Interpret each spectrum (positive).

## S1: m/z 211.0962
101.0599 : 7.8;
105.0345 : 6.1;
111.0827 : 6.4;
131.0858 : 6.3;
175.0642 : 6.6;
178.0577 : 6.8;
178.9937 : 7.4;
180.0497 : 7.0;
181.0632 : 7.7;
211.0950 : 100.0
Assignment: Ion formula probably C11H15O4+. This scan alone may not settle the call. tR 195 s.

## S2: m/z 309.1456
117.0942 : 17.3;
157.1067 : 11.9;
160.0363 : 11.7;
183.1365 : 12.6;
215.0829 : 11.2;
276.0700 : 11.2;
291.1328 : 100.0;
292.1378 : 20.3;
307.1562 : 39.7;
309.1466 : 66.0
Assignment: Ion formula probably C15H21N2O5+. This scan alone may not settle the call. tR 195 s.
Peak assignments: 309.1466 = precursor | 291.1328 = C15H19N2O4+ loss of H2O | 215.0829 = C12H11N2O2+ loss of C3H10O3 | 183.1365 = C11H19O2+

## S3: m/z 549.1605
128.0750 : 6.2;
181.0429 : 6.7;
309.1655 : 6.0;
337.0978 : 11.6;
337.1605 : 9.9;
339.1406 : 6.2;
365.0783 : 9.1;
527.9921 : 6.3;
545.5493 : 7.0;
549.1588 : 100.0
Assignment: The ion is C24H30NaO13+. Another ion of the same compound would help confirm this. tR 199 s.

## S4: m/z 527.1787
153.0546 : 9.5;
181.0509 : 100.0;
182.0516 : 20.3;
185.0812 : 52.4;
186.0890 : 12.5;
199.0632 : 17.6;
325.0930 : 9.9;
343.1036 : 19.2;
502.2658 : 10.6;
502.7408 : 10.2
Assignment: Ion formula probably C24H31O13+. tR 200 s.
Peak assignments: 343.1036 = C15H19O9+ | 325.0930 = C15H17O8+ | 185.0812 = C9H13O4+ | 181.0509 = C9H9O4+ | 153.0546 = C8H9O3+
Structure candidates for C24H30O13 [M+H]+, most likely first: COc1cc(C(=O)OCC2OC(Oc3cc(OC)c(OC)c(OC)c3)C(O)C(O)C2O)cc(OC)c1O (0.29) | COc1cc(OC)c(OC2OC(COC(=O)c3cc(OC)c(O)c(OC)c3)C(O)C(O)C2O)c(OC)c1 (in silico) (0.04) | not listed (0.67)

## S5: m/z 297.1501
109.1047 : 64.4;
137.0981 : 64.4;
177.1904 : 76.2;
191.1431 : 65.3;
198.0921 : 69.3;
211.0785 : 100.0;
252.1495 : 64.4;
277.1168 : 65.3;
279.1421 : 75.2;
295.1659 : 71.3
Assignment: Ion formula probably C19H21O3+. This scan alone may not settle the call. Much of the strong signal is not assigned to this ion. tR 204 s.

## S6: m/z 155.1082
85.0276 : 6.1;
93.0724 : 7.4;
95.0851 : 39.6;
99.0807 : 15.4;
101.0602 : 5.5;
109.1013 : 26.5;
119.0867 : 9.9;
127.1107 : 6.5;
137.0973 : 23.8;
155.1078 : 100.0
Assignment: Ion C9H15O2+, likely [M+H]+ of C9H14O2; structure open. tR 217 s.
Peak assignments: 155.1078 = precursor | 137.0973 = C9H13O+ loss of H2O | 127.1107 = C8H15O+ loss of CO | 119.0867 = C9H11+ loss of 2 H2O | 109.1013 = C8H13+ loss of CH2O2 | 101.0602 = C5H9O2+ loss of C4H6 | 99.0807 = C6H11O+ loss of C3H4O | 95.0851 = C7H11+ loss of C2H4O2 | 85.0276 = C4H5O2+ loss of C5H10
Structure candidates for C9H14O2 [M+H]+, most likely first: 5-pent-1-enyloxolan-2-one, CCCC=CC1CCC(=O)O1 (0.13) | 5-(3-methylbut-1-enyl)oxolan-2-one, CC(C)C=CC1CCC(=O)O1 (0.04) | not listed (0.83)

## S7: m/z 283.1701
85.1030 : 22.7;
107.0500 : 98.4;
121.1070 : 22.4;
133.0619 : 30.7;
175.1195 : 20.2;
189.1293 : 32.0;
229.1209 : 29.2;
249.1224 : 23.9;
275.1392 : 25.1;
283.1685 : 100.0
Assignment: Ion formula probably C19H23O2+. Much of the strong signal is not assigned to this ion. tR 226 s.

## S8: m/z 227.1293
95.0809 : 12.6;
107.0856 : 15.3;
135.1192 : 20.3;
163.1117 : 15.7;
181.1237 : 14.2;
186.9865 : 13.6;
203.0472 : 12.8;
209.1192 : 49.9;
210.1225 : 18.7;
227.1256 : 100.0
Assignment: Ion formula probably C12H19O4+. tR 227 s.

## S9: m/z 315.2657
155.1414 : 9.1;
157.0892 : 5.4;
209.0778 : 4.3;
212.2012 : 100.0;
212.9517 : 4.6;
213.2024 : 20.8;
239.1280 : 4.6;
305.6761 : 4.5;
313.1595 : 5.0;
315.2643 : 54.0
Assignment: Ion formula probably C17H35N2O3+. This scan alone may not settle the call. tR 241 s.
Peak assignments: 315.2643 = precursor | 212.2012 = C13H26NO+ | 155.1414 = C10H19O+
Structure candidates for C17H34N2O3 [M+H]+, most likely first: 2-[3-(decanoylamino)propyl-dimethylazaniumyl]acetate, CCCCCCCCCC(=O)NCCC[N+](C)(C)CC(=O)[O-] (0.38) | not listed (0.62)

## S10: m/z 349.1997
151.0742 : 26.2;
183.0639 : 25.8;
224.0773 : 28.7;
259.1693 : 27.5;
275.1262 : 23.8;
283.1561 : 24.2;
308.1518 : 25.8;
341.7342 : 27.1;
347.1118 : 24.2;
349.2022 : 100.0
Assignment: Ion formula probably C18H30NaO5+. Another ion of the same compound would help confirm this. tR 247 s.

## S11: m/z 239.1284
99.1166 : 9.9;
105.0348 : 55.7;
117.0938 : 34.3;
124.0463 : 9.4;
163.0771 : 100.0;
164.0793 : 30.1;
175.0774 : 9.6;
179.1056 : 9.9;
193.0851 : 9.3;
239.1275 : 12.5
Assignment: Ion C13H19O4+, likely [M+H]+ of C13H18O4; structure open. Much of the strong signal is not assigned to this ion. tR 248 s.

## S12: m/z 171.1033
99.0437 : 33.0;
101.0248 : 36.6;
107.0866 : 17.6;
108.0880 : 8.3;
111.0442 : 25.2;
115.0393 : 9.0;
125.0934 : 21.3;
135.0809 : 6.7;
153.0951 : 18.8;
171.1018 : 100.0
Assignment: Ion C9H15O3+, likely [M+H]+ of C9H14O3; structure open. tR 249 s.

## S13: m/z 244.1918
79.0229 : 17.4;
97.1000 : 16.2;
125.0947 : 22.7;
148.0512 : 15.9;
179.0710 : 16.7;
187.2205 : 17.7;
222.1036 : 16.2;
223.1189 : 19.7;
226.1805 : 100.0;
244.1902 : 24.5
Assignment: Ion formula probably C13H26NO3+. Much of the strong signal is not assigned to this ion. tR 250 s.

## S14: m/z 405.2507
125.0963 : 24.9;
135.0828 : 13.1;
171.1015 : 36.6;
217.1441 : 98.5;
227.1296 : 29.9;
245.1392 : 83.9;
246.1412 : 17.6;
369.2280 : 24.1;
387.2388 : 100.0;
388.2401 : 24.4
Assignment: Ion formula probably C20H37O8+. tR 251 s.
Peak assignments: 387.2388 = C20H35O7+ loss of H2O | 369.2280 = C20H33O6+ loss of 2 H2O | 245.1392 = C12H21O5+ | 227.1296 = C12H19O4+ | 217.1441 = C11H21O4+ | 171.1015 = C9H15O3+ | 125.0963 = C8H13O+

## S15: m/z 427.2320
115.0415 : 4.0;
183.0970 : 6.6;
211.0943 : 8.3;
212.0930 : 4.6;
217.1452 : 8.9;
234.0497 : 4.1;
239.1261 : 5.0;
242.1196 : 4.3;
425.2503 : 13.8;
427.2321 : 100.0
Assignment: The ion is C20H36NaO8+. Another ion of the same compound would help confirm this. tR 251 s.

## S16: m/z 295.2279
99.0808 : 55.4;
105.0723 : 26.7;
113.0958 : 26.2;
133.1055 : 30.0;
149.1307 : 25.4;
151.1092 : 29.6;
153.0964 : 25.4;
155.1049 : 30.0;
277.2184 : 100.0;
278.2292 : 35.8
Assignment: Ion formula probably C18H31O3+. Much of the strong signal is not assigned to this ion. tR 253 s.

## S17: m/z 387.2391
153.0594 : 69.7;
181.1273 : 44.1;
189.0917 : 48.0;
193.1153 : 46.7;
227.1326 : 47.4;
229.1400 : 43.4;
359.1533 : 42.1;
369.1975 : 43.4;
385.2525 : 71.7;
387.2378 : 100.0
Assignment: Ion formula probably C20H35O7+. Another ion of the same compound would help confirm this. Much of the strong signal is not assigned to this ion. tR 254 s.

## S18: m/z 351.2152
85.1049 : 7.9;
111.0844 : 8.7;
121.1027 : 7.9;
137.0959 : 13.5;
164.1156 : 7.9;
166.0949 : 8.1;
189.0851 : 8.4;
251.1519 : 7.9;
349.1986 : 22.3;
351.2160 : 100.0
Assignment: Ion formula probably C20H31O5+. tR 270 s.

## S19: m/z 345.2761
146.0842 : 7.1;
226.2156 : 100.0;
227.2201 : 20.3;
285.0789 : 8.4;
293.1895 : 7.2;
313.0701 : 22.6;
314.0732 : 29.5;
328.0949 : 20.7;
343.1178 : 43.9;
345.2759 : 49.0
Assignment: [M+H]+ of C18H36N2O4; a weak lead is CCCCCCCCCCCC(=O)NCCN(CCO)CC(=O)O or something close to it. tR 272 s.

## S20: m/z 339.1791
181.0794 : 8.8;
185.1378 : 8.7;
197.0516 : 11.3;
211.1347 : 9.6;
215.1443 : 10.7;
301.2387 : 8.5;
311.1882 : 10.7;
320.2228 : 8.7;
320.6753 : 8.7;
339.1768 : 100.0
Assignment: Ion formula probably C16H28NaO6+. Another ion of the same compound would help confirm this. tR 278 s.

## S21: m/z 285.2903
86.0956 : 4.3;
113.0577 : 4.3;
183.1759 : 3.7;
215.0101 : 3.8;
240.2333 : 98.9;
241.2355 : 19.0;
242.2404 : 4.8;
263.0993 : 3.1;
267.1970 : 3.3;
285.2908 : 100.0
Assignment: Ion formula probably C17H37N2O+. tR 279 s.
Peak assignments: 285.2908 = precursor | 240.2333 = C15H30NO+ loss of C2H7N | 86.0956 = C5H12N+
Structure candidates for C17H36N2O [M+H]+, most likely first: N-[2-(dimethylamino)ethyl]tridecanamide, CCCCCCCCCCCCC(=O)NCCN(C)C (0.14) | N-[3-(Dimethylamino)propyl]dodecanamide, CCCCCCCCCCCC(=O)NCCCN(C)C (0.10) | N-[3-(ethylamino)propyl]dodecanamide, CCCCCCCCCCCC(=O)NCCCNCC (0.06) | not listed (0.70)

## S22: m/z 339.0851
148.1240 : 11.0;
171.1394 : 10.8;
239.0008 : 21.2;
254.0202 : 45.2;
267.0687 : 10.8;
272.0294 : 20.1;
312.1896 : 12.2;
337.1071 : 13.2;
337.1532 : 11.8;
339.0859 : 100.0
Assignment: Ion formula probably C17H16NaO6+. tR 283 s.

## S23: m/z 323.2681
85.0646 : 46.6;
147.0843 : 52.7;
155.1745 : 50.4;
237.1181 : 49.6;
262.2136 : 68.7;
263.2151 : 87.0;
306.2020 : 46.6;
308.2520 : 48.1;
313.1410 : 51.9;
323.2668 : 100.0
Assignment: Ion formula probably C17H36N2NaO2+. Another ion of the same compound would help confirm this. Much of the strong signal is not assigned to this ion. tR 283 s.

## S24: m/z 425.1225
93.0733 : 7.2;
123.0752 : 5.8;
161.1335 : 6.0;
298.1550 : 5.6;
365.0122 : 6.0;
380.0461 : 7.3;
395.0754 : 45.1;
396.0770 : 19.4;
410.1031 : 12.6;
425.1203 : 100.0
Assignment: Ion formula probably C21H22NaO8+. tR 284 s.

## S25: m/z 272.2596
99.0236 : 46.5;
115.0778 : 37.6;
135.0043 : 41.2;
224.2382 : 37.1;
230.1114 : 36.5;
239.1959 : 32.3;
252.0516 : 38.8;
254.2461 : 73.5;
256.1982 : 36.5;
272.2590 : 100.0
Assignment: Ion formula probably C16H34NO2+. Much of the strong signal is not assigned to this ion. tR 296 s.

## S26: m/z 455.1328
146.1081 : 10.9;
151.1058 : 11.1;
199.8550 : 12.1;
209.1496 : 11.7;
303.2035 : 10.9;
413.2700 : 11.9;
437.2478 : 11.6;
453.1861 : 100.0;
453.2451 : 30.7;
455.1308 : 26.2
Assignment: Ion formula probably C22H24NaO9+. Another ion of the same compound would help confirm this. Much of the strong signal is not assigned to this ion. tR 299 s.

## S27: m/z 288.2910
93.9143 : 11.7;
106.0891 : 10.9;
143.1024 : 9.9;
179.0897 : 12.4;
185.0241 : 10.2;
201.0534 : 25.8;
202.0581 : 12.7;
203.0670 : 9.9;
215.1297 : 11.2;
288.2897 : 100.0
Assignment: Ion formula probably C17H38NO2+. This scan alone may not settle the call. tR 303 s.

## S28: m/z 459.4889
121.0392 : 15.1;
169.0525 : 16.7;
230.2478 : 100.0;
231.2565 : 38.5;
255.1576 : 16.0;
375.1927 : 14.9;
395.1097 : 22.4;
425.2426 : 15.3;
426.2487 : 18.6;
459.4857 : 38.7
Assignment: Ion formula probably C28H63N2O2+. This scan alone may not settle the call. Much of the strong signal is not assigned to this ion. tR 304 s.

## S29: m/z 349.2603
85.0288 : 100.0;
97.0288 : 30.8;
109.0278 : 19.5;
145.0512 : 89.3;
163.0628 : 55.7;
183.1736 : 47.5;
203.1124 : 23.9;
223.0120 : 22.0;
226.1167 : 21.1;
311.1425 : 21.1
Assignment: Ion formula probably C18H37O6+. This scan alone may not settle the call. tR 314 s.

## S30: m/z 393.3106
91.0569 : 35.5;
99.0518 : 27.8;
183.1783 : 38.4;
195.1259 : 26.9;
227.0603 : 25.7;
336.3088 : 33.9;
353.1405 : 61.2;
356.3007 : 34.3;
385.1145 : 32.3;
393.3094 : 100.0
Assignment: Ion formula probably C21H42N2NaO3+. Another ion of the same compound would help confirm this. Much of the strong signal is not assigned to this ion. tR 314 s.

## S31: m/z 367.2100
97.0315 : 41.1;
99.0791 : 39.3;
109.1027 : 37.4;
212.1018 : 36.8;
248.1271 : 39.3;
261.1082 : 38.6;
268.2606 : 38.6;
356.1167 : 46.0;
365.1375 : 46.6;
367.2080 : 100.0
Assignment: Ion formula probably C18H32NaO6+. Another ion of the same compound would help confirm this. tR 316 s.

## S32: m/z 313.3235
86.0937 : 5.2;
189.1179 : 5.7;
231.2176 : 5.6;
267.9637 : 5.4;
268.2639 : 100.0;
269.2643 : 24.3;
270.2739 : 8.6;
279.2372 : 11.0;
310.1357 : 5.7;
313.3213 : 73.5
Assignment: Ion formula probably C19H41N2O+. tR 318 s.
Peak assignments: 313.3213 = precursor | 268.2639 = C17H34NO+ loss of C2H7N
Structure candidates for C19H40N2O [M+H]+, most likely first: N-[3-(dimethylamino)propyl]tetradecanamide, CCCCCCCCCCCCCC(=O)NCCCN(C)C (0.20) | not listed (0.80)

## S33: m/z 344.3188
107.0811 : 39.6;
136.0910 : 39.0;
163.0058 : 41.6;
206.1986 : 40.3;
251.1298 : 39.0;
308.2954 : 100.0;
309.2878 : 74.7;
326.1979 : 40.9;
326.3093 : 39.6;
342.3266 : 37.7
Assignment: Ion formula probably C20H42NO3+. Much of the strong signal is not assigned to this ion. tR 324 s.

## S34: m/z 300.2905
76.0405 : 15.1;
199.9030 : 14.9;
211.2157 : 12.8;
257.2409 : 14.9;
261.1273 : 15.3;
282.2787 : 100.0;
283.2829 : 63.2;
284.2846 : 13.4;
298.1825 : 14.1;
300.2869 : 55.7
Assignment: The ion is C18H38NO2+. Much of the strong signal is not assigned to this ion. tR 329 s.

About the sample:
Organism: Homo sapiens
MS platform: maXis
Time: 4 months after first collection (Time2)
Material: phone surface swab
Method: maXis Impact, ESI positive
Extract: ethanol-water (1:1)
Project: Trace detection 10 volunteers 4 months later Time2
